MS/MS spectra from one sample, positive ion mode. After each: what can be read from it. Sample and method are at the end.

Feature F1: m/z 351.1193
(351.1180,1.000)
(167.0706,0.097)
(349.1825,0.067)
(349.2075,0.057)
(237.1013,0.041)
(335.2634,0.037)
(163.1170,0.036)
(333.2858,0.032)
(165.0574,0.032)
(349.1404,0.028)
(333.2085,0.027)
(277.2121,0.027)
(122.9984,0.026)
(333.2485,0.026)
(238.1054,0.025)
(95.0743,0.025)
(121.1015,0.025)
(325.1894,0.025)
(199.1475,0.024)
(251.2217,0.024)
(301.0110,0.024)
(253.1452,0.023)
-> Ion formula probably C19H20NaO5+. This ion alone may not settle the call. tR 5.8 min.

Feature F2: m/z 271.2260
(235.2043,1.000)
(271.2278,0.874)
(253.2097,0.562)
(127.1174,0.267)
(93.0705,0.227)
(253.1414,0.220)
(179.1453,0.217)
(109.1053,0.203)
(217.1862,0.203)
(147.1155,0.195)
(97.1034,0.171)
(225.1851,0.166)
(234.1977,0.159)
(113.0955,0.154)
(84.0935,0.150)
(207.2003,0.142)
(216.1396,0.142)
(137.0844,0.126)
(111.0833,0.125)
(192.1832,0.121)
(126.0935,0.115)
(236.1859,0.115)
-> Ion formula probably C16H31O3+. A better scan would help confirm this. tR 6.0 min.

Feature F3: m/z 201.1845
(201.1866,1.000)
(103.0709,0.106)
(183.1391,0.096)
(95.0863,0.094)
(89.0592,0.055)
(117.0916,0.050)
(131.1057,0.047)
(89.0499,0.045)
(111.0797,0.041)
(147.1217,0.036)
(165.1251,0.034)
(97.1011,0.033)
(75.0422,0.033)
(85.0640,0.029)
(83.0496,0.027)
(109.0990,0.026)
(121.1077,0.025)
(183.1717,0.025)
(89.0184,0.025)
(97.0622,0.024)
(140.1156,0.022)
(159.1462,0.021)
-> Ion formula probably C12H25O2+. tR 6.2 min.

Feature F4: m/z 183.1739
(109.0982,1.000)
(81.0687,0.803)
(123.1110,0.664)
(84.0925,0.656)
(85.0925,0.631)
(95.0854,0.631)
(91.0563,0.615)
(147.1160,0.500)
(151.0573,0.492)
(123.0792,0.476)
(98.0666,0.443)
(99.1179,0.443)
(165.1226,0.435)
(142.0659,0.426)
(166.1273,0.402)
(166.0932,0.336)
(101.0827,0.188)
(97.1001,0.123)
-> Ion formula probably C12H23O+. A better scan would help confirm this. Some main peaks are unassigned, so the spectrum may be mixed. tR 6.3 min.

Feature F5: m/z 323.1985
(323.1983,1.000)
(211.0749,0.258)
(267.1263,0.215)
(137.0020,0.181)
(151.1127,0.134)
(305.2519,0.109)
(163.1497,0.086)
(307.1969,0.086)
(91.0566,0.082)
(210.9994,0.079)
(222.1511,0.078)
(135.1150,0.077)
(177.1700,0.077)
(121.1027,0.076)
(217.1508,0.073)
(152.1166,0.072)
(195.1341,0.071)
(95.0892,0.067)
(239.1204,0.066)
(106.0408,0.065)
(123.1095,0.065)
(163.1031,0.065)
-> Ion formula probably C15H32O5P+. A better scan would help confirm this. tR 5.8 min.

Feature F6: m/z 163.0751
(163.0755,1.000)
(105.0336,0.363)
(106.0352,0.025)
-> Ion formula probably C10H11O2+. Possibly formed in the source. tR 5.9 min.
Annotated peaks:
- 105.0336 C7H5O+ (loss of C3H6O)
- 163.0755 C10H11O2+ (precursor)

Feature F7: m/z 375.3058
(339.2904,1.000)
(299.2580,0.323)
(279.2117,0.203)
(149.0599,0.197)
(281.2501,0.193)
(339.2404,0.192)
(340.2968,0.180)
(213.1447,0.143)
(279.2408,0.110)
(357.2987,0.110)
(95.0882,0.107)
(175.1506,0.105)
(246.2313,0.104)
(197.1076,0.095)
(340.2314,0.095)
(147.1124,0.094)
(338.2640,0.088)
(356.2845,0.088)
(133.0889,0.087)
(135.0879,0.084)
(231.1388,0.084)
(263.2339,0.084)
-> Neutral losses: H2O to 357.2987. Formula candidates: C21H43O5+ (48% of fragment height). Top candidate: [M+H]+ of C21H42O5. If C21H43O5+: main product ions: 357.2987 C21H41O4+, 339.2904 C21H39O3+, 299.2580 C18H35O3+, 281.2501 C18H33O2+, 263.2339 C18H31O+. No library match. tR 5.8 min.

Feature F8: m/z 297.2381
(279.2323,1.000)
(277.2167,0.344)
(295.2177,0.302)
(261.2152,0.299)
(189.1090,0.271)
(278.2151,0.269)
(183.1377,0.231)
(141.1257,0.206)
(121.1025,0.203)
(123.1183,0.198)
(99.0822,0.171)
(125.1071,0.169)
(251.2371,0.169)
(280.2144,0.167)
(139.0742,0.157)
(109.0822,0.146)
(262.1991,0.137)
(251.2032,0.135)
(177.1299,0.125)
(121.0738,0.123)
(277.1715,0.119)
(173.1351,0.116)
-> Ion formula probably C18H33O3+. A better scan would help confirm this. tR 5.9 min.

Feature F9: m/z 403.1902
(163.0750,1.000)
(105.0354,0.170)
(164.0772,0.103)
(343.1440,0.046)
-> Ion formula probably C21H27N2O6+. tR 6.2 min.
Annotated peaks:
- 163.0750 C10H11O2+

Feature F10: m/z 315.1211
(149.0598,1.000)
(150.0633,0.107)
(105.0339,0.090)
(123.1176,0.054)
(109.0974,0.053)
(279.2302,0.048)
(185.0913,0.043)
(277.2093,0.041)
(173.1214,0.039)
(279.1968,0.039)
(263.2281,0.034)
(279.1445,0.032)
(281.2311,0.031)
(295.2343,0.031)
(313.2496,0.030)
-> Ion formula probably C18H19O5+. tR 6.2 min.
Ranked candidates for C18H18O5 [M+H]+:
- Diethylene glycol dibenzoate, O=C(OCCOCCOC(=O)c1ccccc1)c1ccccc1, p=0.43
- not listed, p=0.57
Annotated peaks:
- 105.0339 C7H5O+
- 149.0598 C9H9O2+

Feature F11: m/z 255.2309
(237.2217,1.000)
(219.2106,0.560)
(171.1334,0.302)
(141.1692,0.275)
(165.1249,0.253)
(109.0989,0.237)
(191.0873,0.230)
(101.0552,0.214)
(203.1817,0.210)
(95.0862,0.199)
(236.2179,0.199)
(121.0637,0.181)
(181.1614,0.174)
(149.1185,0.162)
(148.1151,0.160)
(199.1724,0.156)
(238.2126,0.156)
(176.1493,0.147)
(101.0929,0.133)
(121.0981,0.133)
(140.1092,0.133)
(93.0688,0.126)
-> Neutral losses: H2O to 237.2217, 2 H2O to 219.2106. By mass alone: 95.0862 C7H11+. Formula: undetermined. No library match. tR 5.8 min.

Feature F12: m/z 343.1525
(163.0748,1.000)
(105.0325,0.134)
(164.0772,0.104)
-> Tentatively Di(propylene glycol) dibenzoate, CC(COCC(C)OC(=O)c1ccccc1)OC(=O)c1ccccc1 (C20H22O5, [M+H]+). Class: Benzene and substituted derivatives. tR 6.0 min.
Ranked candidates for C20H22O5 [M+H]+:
- Di(propylene glycol) dibenzoate, CC(COCC(C)OC(=O)c1ccccc1)OC(=O)c1ccccc1, p=0.61
- 2-(2-benzoyloxypropoxy)propyl benzoate, CC(COC(=O)c1ccccc1)OCC(C)OC(=O)c1ccccc1, p=0.11
- 3-(3-benzoyloxypropoxy)propyl benzoate, O=C(OCCCOCCCOC(=O)c1ccccc1)c1ccccc1, p=0.10
- 2-(1-benzoyloxypropan-2-yloxy)propyl benzoate, CC(COC(=O)c1ccccc1)OC(C)COC(=O)c1ccccc1, p=0.09
- not listed, p=0.09
Annotated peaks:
- 105.0325 C7H5O+
- 163.0748 C10H11O2+

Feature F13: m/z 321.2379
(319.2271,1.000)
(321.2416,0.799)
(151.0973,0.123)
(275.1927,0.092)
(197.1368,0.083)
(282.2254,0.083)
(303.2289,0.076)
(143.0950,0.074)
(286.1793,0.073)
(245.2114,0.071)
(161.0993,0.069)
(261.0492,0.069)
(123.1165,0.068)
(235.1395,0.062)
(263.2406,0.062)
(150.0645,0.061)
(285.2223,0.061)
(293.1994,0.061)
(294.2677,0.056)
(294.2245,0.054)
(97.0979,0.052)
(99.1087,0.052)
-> Composition C20H33O3+; not identified further. Possibly formed in the source. tR 6.3 min.

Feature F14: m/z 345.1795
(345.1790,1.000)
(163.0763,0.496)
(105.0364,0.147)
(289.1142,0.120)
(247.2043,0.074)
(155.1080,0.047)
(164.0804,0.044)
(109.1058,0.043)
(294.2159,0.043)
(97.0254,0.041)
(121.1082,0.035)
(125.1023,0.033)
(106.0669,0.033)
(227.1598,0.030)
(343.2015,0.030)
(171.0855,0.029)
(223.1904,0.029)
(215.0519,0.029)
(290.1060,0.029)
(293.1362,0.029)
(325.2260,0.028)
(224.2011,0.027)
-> Ion formula probably C19H25N2O4+. tR 5.8 min.
Annotated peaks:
- 106.0669 C7H8N+
- 155.1080 C9H15O2+
- 163.0763 C10H11O2+
- 345.1790 C19H25N2O4+ (precursor)

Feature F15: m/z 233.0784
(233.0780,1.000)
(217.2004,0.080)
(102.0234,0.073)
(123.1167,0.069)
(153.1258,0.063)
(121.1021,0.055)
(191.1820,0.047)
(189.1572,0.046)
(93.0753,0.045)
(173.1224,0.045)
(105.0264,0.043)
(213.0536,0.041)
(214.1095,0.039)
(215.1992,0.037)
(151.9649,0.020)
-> Ion formula probably C11H14NaO4+. A better scan would help confirm this. tR 5.8 min.

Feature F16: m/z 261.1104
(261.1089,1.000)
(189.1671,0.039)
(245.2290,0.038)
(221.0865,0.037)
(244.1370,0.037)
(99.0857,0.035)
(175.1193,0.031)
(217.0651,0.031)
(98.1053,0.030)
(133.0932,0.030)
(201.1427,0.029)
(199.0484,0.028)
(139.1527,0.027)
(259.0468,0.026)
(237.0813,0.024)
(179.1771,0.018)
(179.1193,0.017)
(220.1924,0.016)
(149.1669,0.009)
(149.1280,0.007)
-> Ion formula probably C13H18NaO4+. This ion alone may not settle the call. tR 5.8 min.

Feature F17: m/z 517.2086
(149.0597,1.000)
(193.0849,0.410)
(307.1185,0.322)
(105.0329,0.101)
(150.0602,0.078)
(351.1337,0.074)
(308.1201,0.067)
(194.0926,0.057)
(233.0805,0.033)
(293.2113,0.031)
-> Ion formula probably C27H33O10+. A better scan would help confirm this. tR 5.8 min.
Ranked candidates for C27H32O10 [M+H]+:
- O=C(CCCC(=O)OCCOCCOC(=O)c1ccccc1)OCCOCCOC(=O)c1ccccc1 (in silico), p=0.12
- CC(C)(C(=O)OCCOCCOC(=O)c1ccccc1)C(=O)OCCOCCOC(=O)c1ccccc1 (in silico), p=0.03
- not listed, p=0.85
Annotated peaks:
- 105.0329 C7H5O+
- 149.0597 C9H9O2+
- 193.0849 C11H13O3+
- 307.1185 C16H19O6+
- 351.1337 C25H19O2+

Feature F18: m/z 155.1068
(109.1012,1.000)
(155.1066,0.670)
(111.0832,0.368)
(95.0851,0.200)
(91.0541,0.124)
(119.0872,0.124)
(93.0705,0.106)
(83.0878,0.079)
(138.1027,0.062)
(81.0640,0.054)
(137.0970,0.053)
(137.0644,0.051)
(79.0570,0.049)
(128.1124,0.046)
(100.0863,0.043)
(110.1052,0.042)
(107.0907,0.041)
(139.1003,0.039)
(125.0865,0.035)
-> Likely formula C9H14O2 ([M+H]+, ion C9H15O2+). tR 6.3 min.
Ranked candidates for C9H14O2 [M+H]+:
- Octahydrocoumarin, trans-(-)-, O=C1CCC2CCCCC2O1, p=0.29
- 5-methyl-3a,4,5,6,7,7a-hexahydro-3H-1-benzofuran-2-one, CC1CCC2OC(=O)CC2C1, p=0.08
- not listed, p=0.63
Annotated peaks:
- 91.0541 C7H7+ (loss of C2H8O2)
- 93.0705 C7H9+ (loss of C2H6O2)
- 95.0851 C7H11+ (loss of C2H4O2)
- 109.1012 C8H13+ (loss of CH2O2)
- 119.0872 C9H11+ (loss of 2 H2O)
- 137.0970 C9H13O+ (loss of H2O)
- 155.1066 C9H15O2+ (precursor)

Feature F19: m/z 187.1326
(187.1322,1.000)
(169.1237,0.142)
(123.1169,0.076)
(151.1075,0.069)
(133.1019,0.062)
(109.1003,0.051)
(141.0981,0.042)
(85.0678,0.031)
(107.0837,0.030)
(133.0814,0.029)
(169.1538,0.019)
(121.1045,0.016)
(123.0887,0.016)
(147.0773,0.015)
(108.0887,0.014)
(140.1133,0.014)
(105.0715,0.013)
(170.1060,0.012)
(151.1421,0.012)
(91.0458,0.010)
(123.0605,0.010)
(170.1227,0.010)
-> Likely formula C10H18O3 ([M+H]+, ion C10H19O3+). tR 6.2 min.
Ranked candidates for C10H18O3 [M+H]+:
- 5-hydroxy-4-methyl-6-(2-methylpropyl)oxan-2-one, CC(C)CC1OC(=O)CC(C)C1O, p=0.04
- 4-hydroxy-6-(3-methylbutyl)oxan-2-one, CC(C)CCC1CC(O)CC(=O)O1, p=0.04
- 6-oxo capric acid, CCCCC(=O)CCCCC(=O)O, p=0.04
- not listed, p=0.88
Annotated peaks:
- 105.0715 C8H9+ (loss of C2H10O3)
- 107.0837 C8H11+ (loss of C2H8O3)
- 109.1003 C8H13+ (loss of C2H6O3)
- 123.1169 C9H15+ (loss of CH2O2 + H2O)
- 133.1019 C10H13+ (loss of 3 H2O)
- 169.1237 C10H17O2+ (loss of H2O)
- 187.1322 C10H19O3+ (precursor)

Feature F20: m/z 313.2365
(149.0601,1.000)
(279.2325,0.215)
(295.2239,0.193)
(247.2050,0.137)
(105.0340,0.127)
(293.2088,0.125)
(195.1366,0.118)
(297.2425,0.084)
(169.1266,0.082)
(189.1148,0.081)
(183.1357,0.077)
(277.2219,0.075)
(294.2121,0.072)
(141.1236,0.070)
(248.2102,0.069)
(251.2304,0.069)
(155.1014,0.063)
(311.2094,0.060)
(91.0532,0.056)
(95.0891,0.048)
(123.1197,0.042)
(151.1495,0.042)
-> Ion formula probably C18H33O4+. tR 5.9 min.
Annotated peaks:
- 91.0532 C7H7+
- 105.0340 C7H5O+
- 149.0601 C9H9O2+
- 151.1495 C11H19+
- 195.1366 C12H19O2+
- 247.2050 C17H27O+ (loss of CH6O3)
- 295.2239 C18H31O3+ (loss of H2O)

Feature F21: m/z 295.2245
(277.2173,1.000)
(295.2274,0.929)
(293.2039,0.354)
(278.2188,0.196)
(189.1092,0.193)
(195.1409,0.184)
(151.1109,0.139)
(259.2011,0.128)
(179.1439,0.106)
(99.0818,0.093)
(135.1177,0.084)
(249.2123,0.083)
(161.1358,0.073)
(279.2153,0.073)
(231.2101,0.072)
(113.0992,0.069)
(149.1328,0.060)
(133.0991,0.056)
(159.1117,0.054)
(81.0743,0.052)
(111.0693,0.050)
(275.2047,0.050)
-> Tentatively the lipid FA 18:3;O (C18H30O3, [M+H]+). tR 6.0 min.
Annotated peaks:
- 99.0818 C6H11O+
- 135.1177 C10H15+
- 149.1328 C11H17+
- 151.1109 C10H15O+
- 179.1439 C12H19O+
- 231.2101 C17H27+ (loss of CH2O2 + H2O)
- 277.2173 C18H29O2+ (loss of H2O)
- 295.2274 C18H31O3+ (precursor)

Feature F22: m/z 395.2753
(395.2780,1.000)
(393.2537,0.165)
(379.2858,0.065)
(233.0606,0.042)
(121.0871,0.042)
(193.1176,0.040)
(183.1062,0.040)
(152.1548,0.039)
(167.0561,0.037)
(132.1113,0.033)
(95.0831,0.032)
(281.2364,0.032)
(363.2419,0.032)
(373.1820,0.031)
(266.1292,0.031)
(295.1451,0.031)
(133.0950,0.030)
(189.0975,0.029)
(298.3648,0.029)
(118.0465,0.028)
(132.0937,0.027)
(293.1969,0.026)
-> Ion formula probably C21H40NaO5+. This ion alone may not settle the call. tR 6.3 min.

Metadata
Source given for the study: environmental samples
Acquired on: maXis
This injection: method: reverse phase C18, positive ESI, maXis II; treatment: cadaver decomposition; material: soil swab near human cadaver; setting: semi-arid steppe facility
Project: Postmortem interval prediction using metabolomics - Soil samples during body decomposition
